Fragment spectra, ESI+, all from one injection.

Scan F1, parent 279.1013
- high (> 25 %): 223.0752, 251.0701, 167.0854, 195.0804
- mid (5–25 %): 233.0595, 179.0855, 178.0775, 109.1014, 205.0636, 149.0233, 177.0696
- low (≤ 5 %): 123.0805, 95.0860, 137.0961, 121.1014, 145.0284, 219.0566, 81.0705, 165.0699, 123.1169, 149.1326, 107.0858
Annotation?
Ion C18H15O3+, likely [M+H]+ of C18H14O3; structure open. (p = 0.83). Elutes at 10.2 min.
Assigned peaks: m/z 251.0701 C16H11O3+ (loss of C2H4); m/z 233.0595 C16H9O2+ (loss of C2H6O); m/z 223.0752 C15H11O2+ (loss of C3H4O); m/z 195.0804 C14H11O+ (loss of C4H4O2); m/z 179.0855 C14H11+; m/z 177.0696 C14H9+; m/z 167.0854 C13H11+; m/z 149.0233 C8H5O3+
Possible structures (probability): 2-ethoxy-3-phenylnaphthalene-1,4-dione, CCOC1=C(c2ccccc2)C(=O)c2ccccc2C1=O as [M+H]+ 49%; 2-ethoxy-6-phenylnaphthalene-1,4-dione, CCOC1=CC(=O)c2cc(-c3ccccc3)ccc2C1=O as [M+H]+ 7%; ethyl 2-[3-(2-hydroxyphenyl)prop-2-enoyl]benzoate, CCOC(=O)c1ccccc1C(=O)C=Cc1ccccc1O as [M+H-H2O]+ 4%; CCOC1=C(c2ccccc2)C(=O)C(=O)c2ccccc21 as [M+H]+ (in silico) 3%; not listed 37%

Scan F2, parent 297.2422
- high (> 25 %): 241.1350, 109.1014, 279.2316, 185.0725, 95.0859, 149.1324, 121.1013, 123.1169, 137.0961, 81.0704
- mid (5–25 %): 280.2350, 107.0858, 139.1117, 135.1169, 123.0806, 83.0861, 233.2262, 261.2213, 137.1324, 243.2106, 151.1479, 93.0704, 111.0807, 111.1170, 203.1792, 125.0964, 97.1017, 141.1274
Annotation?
The ion is C18H33O3+. (p = 1.00). Elutes at 10.2 min.
Assigned peaks: m/z 279.2316 C18H31O2+ (loss of H2O); m/z 261.2213 C18H29O+ (loss of 2 H2O); m/z 243.2106 C18H27+ (loss of 3 H2O); m/z 233.2262 C17H29+ (loss of CH2O2 + H2O); m/z 203.1792 C15H23+ (loss of C3H10O3); m/z 151.1479 C11H19+; m/z 149.1324 C11H17+; m/z 141.1274 C9H17O+; m/z 139.1117 C9H15O+; m/z 137.1324 C10H17+; m/z 135.1169 C10H15+; m/z 125.0964 C8H13O+; m/z 123.1169 C9H15+; m/z 111.1170 C8H15+; m/z 111.0807 C7H11O+; m/z 109.1014 C8H13+; m/z 107.0858 C8H11+; m/z 97.1017 C7H13+; m/z 95.0859 C7H11+; m/z 93.0704 C7H9+; m/z 83.0861 C6H11+; m/z 81.0704 C6H9+

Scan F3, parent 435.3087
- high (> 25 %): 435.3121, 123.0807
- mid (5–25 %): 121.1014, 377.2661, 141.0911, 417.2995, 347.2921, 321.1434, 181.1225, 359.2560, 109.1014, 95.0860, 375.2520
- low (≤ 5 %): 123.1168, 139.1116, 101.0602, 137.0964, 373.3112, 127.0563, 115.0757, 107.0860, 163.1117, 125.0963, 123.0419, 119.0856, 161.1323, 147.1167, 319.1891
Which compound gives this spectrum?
Ion formula probably C26H43O5+. (p = 0.65). Elutes at 10.2 min.
Assigned peaks: m/z 435.3121 C26H43O5+ (precursor); m/z 373.3112 C25H41O2+ (loss of CH2O3); m/z 181.1225 C11H17O2+; m/z 163.1117 C11H15O+; m/z 141.0911 C8H13O2+; m/z 139.1116 C9H15O+; m/z 125.0963 C8H13O+; m/z 123.1168 C9H15+; m/z 115.0757 C6H11O2+; m/z 109.1014 C8H13+; m/z 107.0860 C8H11+; m/z 101.0602 C5H9O2+; m/z 95.0860 C7H11+

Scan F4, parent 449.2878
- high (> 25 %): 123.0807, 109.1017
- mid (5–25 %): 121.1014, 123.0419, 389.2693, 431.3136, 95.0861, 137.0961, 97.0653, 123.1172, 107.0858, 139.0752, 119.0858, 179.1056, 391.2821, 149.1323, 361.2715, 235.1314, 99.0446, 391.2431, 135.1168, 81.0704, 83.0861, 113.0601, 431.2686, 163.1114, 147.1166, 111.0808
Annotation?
By mass alone: 149.1323 C11H17+, 135.1168 C10H15+, 123.1172 C9H15+, 119.0858 C9H11+, 113.0601 C6H9O2+, 111.0808 C7H11O+, 109.1017 C8H13+, 107.0858 C8H11+, 99.0446 C5H7O2+, 97.0653 C6H9O+, 95.0861 C7H11+, 83.0861 C6H11+, 81.0704 C6H9+. Elutes at 10.3 min.

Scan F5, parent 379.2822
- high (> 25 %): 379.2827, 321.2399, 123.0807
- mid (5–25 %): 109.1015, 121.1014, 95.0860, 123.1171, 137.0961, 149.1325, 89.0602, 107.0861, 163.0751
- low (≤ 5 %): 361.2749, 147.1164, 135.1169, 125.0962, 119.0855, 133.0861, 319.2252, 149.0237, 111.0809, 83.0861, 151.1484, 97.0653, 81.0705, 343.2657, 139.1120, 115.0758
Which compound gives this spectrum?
By mass alone: 151.1484 C11H19+, 149.1325 C11H17+, 139.1120 C9H15O+, 135.1169 C10H15+, 133.0861 C6H13O3+, 125.0962 C8H13O+, 123.1171 C9H15+, 119.0855 C9H11+, 115.0758 C6H11O2+, 111.0809 C7H11O+, 109.1015 C8H13+, 107.0861 C8H11+, 97.0653 C6H9O+, 95.0860 C7H11+, 89.0602 C4H9O2+, 83.0861 C6H11+, 81.0705 C6H9+. Elutes at 10.3 min.

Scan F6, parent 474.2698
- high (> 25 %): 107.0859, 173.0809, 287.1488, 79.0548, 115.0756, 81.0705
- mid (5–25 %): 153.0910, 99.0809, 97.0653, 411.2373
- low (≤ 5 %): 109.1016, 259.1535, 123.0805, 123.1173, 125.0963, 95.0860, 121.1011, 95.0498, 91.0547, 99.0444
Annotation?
Ion formula probably C23H40NO9+. This spectrum alone may not be enough to confirm it. (p = 0.62). Elutes at 10.3 min.
Assigned peaks: m/z 287.1488 C14H23O6+; m/z 173.0809 C8H13O4+; m/z 153.0910 C9H13O2+; m/z 115.0756 C6H11O2+; m/z 109.1016 C8H13+; m/z 107.0859 C8H11+; m/z 99.0809 C6H11O+; m/z 97.0653 C6H9O+; m/z 81.0705 C6H9+; m/z 79.0548 C6H7+

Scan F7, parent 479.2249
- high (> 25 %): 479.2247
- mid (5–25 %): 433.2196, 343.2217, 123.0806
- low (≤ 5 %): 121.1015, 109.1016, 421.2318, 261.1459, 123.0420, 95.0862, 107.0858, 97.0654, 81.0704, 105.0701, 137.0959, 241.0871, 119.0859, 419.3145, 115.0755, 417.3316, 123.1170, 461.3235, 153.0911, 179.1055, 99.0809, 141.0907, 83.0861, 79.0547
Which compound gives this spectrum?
Losses from the precursor: CH2O2 to 433.2196. By mass alone: 123.1170 C9H15+, 119.0859 C9H11+, 115.0755 C6H11O2+, 109.1016 C8H13+, 107.0858 C8H11+, 105.0701 C8H9+, 99.0809 C6H11O+, 97.0654 C6H9O+, 83.0861 C6H11+, 81.0704 C6H9+, 79.0547 C6H7+. Elutes at 10.4 min.

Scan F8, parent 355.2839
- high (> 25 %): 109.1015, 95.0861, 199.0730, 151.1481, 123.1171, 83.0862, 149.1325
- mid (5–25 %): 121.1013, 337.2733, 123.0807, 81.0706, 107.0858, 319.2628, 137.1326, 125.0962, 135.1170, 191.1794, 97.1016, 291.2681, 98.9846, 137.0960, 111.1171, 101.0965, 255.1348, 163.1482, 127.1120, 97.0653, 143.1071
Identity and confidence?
Ion C21H39O4+, likely [M+H]+ of C21H38O4; structure open. (p = 0.80). Elutes at 10.4 min.
Assigned peaks: m/z 319.2628 C21H35O2+ (loss of 2 H2O); m/z 291.2681 C20H35O+ (loss of CH2O2 + H2O); m/z 191.1794 C14H23+; m/z 163.1482 C12H19+; m/z 151.1481 C11H19+; m/z 149.1325 C11H17+; m/z 143.1071 C8H15O2+; m/z 137.1326 C10H17+; m/z 135.1170 C10H15+; m/z 127.1120 C8H15O+; m/z 125.0962 C8H13O+; m/z 123.1171 C9H15+; m/z 111.1171 C8H15+; m/z 109.1015 C8H13+; m/z 107.0858 C8H11+; m/z 101.0965 C6H13O+; m/z 97.1016 C7H13+; m/z 97.0653 C6H9O+; m/z 95.0861 C7H11+; m/z 83.0862 C6H11+; m/z 81.0706 C6H9+
Possible structures for C21H38O4 [M+H]+ (probability): CCC=CC(CC)CC(C)CC1(CC)CC(CC)C(CC(=O)O)OO1 10%; not listed 90%

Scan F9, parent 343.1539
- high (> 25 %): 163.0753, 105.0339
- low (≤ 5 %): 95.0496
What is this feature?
[M+H]+ of C20H22O5; best candidate, uncertain: Di(propylene glycol) dibenzoate, CC(COCC(C)OC(=O)c1ccccc1)OC(=O)c1ccccc1. Class: Benzene and substituted derivatives. (p = 0.52). Elutes at 10.4 min.
Assigned peaks: m/z 163.0753 C10H11O2+; m/z 105.0339 C7H5O+
Possible structures for C20H22O5 [M+H]+ (probability): Di(propylene glycol) dibenzoate, CC(COCC(C)OC(=O)c1ccccc1)OC(=O)c1ccccc1 52%; 2-(2-benzoyloxypropoxy)propyl benzoate, CC(COC(=O)c1ccccc1)OCC(C)OC(=O)c1ccccc1 22%; 3-(3-benzoyloxypropoxy)propyl benzoate, O=C(OCCCOCCCOC(=O)c1ccccc1)c1ccccc1 12%; 2-(1-benzoyloxypropan-2-yloxy)propyl benzoate, CC(COC(=O)c1ccccc1)OC(C)COC(=O)c1ccccc1 6%; not listed 8%

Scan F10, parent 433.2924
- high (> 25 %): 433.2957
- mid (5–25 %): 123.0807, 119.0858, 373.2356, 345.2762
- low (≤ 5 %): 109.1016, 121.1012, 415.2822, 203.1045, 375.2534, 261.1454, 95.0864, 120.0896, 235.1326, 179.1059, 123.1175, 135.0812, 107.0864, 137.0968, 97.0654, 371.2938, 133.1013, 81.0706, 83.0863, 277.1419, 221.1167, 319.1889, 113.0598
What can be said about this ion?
Ion C24H42NaO5+, likely [M+Na]+ of C24H42O5; structure open. Another ion of the same compound would help confirm this. (p = 0.75). Elutes at 10.4 min.
Assigned peaks: m/z 433.2957 C24H42NaO5+ (precursor); m/z 415.2822 C24H40NaO4+ (loss of H2O); m/z 373.2356 C21H34NaO4+ (loss of C3H8O); m/z 371.2938 C23H40NaO2+ (loss of CH2O3); m/z 345.2762 C21H38NaO2+ (loss of C3H4O3); m/z 319.1889 C17H28NaO4+; m/z 277.1419 C14H22NaO4+; m/z 235.1326 C14H19O3+; m/z 221.1167 C13H17O3+; m/z 203.1045 C11H16NaO2+; m/z 135.0812 C9H11O+; m/z 133.1013 C10H13+; m/z 123.1175 C9H15+; m/z 119.0858 C9H11+; m/z 113.0598 C6H9O2+; m/z 109.1016 C8H13+; m/z 107.0864 C8H11+; m/z 97.0654 C6H9O+; m/z 95.0864 C7H11+; m/z 83.0863 C6H11+; m/z 81.0706 C6H9+

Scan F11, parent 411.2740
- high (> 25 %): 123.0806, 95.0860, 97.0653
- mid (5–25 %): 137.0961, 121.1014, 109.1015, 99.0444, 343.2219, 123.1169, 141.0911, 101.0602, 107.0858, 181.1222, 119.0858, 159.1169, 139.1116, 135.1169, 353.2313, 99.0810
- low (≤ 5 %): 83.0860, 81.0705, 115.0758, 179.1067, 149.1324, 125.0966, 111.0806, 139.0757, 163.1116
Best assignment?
Ion formula probably C23H39O6+. (p = 0.61). Elutes at 10.4 min.
Assigned peaks: m/z 181.1222 C11H17O2+; m/z 159.1169 C12H15+; m/z 141.0911 C8H13O2+; m/z 139.1116 C9H15O+; m/z 135.1169 C10H15+; m/z 123.1169 C9H15+; m/z 119.0858 C9H11+; m/z 115.0758 C6H11O2+; m/z 109.1015 C8H13+; m/z 107.0858 C8H11+; m/z 101.0602 C5H9O2+; m/z 99.0810 C6H11O+; m/z 99.0444 C5H7O2+; m/z 97.0653 C6H9O+; m/z 95.0860 C7H11+; m/z 83.0860 C6H11+; m/z 81.0705 C6H9+

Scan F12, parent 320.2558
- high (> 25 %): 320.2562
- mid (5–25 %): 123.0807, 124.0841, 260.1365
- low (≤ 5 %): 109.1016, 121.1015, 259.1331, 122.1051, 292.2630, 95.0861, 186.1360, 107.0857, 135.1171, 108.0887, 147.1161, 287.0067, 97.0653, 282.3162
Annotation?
By mass alone: 109.1016 C8H13+. Elutes at 10.5 min.

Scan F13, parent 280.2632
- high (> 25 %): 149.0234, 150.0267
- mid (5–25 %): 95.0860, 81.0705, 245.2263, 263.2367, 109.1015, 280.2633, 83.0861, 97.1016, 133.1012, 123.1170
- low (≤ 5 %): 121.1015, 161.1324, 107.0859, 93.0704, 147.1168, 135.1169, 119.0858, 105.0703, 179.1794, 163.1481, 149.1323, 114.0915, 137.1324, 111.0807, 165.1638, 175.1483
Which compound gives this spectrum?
Ion formula probably C18H34NO+. Some main peaks are unassigned, so the spectrum may be mixed. Elutes at 10.5 min.

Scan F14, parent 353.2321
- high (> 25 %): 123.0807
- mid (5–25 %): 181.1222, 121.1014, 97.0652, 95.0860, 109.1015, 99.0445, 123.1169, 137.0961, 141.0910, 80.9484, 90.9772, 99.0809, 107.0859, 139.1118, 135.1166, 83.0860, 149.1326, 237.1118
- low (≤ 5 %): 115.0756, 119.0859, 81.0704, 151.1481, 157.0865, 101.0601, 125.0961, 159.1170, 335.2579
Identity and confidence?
Ion C20H33O5+, likely [M+H]+ of C20H32O5; structure open. (p = 0.73). Elutes at 10.6 min.
Assigned peaks: m/z 237.1118 C13H17O4+; m/z 181.1222 C11H17O2+; m/z 157.0865 C8H13O3+; m/z 151.1481 C11H19+; m/z 149.1326 C11H17+; m/z 141.0910 C8H13O2+; m/z 139.1118 C9H15O+; m/z 135.1166 C10H15+; m/z 123.1169 C9H15+; m/z 119.0859 C9H11+; m/z 115.0756 C6H11O2+; m/z 109.1015 C8H13+; m/z 107.0859 C8H11+; m/z 101.0601 C5H9O2+; m/z 99.0809 C6H11O+; m/z 99.0445 C5H7O2+; m/z 97.0652 C6H9O+; m/z 95.0860 C7H11+; m/z 83.0860 C6H11+; m/z 81.0704 C6H9+

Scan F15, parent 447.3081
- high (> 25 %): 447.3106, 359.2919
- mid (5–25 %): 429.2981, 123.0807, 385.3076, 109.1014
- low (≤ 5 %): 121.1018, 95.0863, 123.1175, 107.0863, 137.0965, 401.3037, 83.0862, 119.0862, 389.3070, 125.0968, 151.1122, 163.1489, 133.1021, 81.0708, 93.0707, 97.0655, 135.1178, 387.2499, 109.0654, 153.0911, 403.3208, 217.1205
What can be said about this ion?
Ion C25H44NaO5+, likely [M+Na]+ of C25H44O5; structure open. Another ion of the same compound would help confirm this. (p = 0.83). Elutes at 10.6 min.
Assigned peaks: m/z 447.3106 C25H44NaO5+ (precursor); m/z 429.2981 C25H42NaO4+ (loss of H2O); m/z 401.3037 C24H42NaO3+ (loss of CH2O2); m/z 389.3070 C25H41O3+ (loss of H3NaO2); m/z 385.3076 C24H42NaO2+ (loss of CH2O3); m/z 359.2919 C22H40NaO2+ (loss of C3H4O3); m/z 217.1205 C12H18NaO2+; m/z 163.1489 C12H19+; m/z 153.0911 C9H13O2+; m/z 151.1122 C10H15O+; m/z 135.1178 C10H15+; m/z 133.1021 C10H13+; m/z 125.0968 C8H13O+; m/z 123.1175 C9H15+; m/z 119.0862 C9H11+; m/z 109.1014 C8H13+; m/z 109.0654 C7H9O+; m/z 107.0863 C8H11+; m/z 97.0655 C6H9O+; m/z 95.0863 C7H11+; m/z 93.0707 C7H9+; m/z 83.0862 C6H11+; m/z 81.0708 C6H9+

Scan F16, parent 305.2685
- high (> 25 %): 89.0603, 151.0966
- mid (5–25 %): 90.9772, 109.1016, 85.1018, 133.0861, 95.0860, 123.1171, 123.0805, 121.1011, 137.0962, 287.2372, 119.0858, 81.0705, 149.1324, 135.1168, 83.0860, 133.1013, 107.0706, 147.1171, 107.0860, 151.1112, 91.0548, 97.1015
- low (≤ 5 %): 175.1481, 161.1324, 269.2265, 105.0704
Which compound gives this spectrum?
Tentatively 2-[2-(2-undecoxyethoxy)ethoxy]ethanol, CCCCCCCCCCCOCCOCCOCCO or a related isomer (C17H36O4, [M+H]+). Class: Organooxygen compounds. (p = 0.64). Elutes at 10.6 min.
Assigned peaks: m/z 161.1324 C12H17+; m/z 151.1112 C10H15O+; m/z 151.0966 C6H15O4+; m/z 149.1324 C11H17+; m/z 147.1171 C11H15+; m/z 135.1168 C10H15+; m/z 133.1013 C10H13+; m/z 123.1171 C9H15+; m/z 119.0858 C9H11+; m/z 109.1016 C8H13+; m/z 107.0860 C8H11+; m/z 107.0706 C4H11O3+; m/z 105.0704 C8H9+; m/z 97.1015 C7H13+; m/z 95.0860 C7H11+; m/z 91.0548 C7H7+; m/z 85.1018 C6H13+; m/z 83.0860 C6H11+; m/z 81.0705 C6H9+
Possible structures for C17H36O4 [M+H]+ (probability): 2-[2-(2-undecoxyethoxy)ethoxy]ethanol, CCCCCCCCCCCOCCOCCOCCO 64%; 2-[2-[2-(8-methyldecoxy)ethoxy]ethoxy]ethanol, CCC(C)CCCCCCCOCCOCCOCCO 3%; not listed 33%

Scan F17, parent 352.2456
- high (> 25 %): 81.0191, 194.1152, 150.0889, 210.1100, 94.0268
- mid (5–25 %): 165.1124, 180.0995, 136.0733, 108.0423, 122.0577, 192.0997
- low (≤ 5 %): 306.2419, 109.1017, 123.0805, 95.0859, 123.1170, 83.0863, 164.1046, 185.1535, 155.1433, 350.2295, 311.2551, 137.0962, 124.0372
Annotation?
Ion C18H35NNaO4+, likely [M+Na]+ of C18H35NO4; structure open. (p = 0.77). Elutes at 10.7 min.
Assigned peaks: m/z 210.1100 C9H17NNaO3+; m/z 194.1152 C9H17NNaO2+; m/z 192.0997 C9H15NNaO2+; m/z 180.0995 C8H15NNaO2+; m/z 165.1124 C7H17O4+; m/z 150.0889 C7H13NNaO+; m/z 136.0733 C6H11NNaO+; m/z 122.0577 C5H9NNaO+; m/z 108.0423 C4H7NNaO+; m/z 94.0268 C3H5NNaO+; m/z 81.0191 CH5O4+
Possible structures for C18H35NO4 [M+Na]+ (probability): CCCCCCCCC1OOC(CCCCCCCC(N)=O)O1 (in silico) 19%; not listed 81%

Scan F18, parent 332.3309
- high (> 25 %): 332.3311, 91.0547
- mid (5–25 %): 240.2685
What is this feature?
Benzyl-dimethyl-tetradecylammonium, CCCCCCCCCCCCCC[N+](C)(C)Cc1ccccc1 or a close isomer (C23H42N, [M]+). (p = 0.97). Elutes at 10.7 min.
Assigned peaks: m/z 332.3311 C23H42N+ (precursor); m/z 240.2685 C16H34N+ (loss of C7H8); m/z 91.0547 C7H7+
Possible structures for C23H42N [M]+ (probability): Benzyl-dimethyl-tetradecylammonium, CCCCCCCCCCCCCC[N+](C)(C)Cc1ccccc1 97%; not listed 3%

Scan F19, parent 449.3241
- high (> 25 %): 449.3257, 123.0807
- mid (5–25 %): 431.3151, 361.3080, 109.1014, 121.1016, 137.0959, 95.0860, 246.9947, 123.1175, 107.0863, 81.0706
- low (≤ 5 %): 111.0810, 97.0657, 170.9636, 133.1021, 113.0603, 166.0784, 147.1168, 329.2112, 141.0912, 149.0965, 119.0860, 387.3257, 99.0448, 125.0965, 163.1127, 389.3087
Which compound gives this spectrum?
Losses from the precursor: H2O to 431.3151. By mass alone: 149.0965 C10H13O+, 147.1168 C11H15+, 141.0912 C8H13O2+, 125.0965 C8H13O+, 123.1175 C9H15+, 119.0860 C9H11+, 113.0603 C6H9O2+, 111.0810 C7H11O+, 109.1014 C8H13+, 95.0860 C7H11+. Formula candidates: C25H46NaO5+ 0.09. Elutes at 10.7 min.

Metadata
Source given for the study: environmental samples
Mass spectrometer: Q Exactive
This injection: method: positive mode
Project: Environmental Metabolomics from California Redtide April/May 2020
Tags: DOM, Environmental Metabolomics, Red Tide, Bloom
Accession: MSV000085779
